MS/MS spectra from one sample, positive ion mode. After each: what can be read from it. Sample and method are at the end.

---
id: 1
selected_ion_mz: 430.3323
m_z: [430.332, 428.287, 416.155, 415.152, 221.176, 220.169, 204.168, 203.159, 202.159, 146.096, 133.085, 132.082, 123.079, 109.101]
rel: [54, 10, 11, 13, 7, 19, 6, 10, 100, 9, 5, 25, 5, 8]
assignment: ["C27H44NO3+ (precursor)", null, null, null, null, "C14H22NO+", null, null, "C14H20N+", "C10H12N+", null, "C9H10N+", null, "C8H13+"]
ID: Tentative composition C27H44NO3+. Observed at 10.0 min.

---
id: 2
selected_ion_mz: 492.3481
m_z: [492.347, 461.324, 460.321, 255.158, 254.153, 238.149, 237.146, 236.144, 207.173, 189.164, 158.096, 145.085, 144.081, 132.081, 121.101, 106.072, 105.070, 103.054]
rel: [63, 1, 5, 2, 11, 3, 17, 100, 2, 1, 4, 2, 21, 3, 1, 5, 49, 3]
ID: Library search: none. No confident formula. Low-mass fragments fit 144.081 C10H10N+, 105.070 C8H9+. Observed at 10.4 min.

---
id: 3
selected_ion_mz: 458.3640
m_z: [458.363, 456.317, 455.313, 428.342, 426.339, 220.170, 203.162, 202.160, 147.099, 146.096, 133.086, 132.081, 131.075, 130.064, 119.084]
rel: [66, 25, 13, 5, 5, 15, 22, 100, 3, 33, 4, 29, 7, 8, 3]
assignment: ["C29H48NO3+ (precursor)", null, null, null, null, "C14H22NO+", null, "C14H20N+", null, "C10H12N+", null, "C9H10N+", null, null, null]
ID: Tentative composition C29H48NO3+. Observed at 10.7 min.

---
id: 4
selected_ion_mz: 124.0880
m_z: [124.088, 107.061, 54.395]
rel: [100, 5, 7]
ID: Tentative composition C6H10N3+. A better scan would help confirm this. Observed at 12.5 min.

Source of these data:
Sample origin: Cyanobacteria
Instrument: maXis
Data set: Cyanobacteria Plate 32 33 34
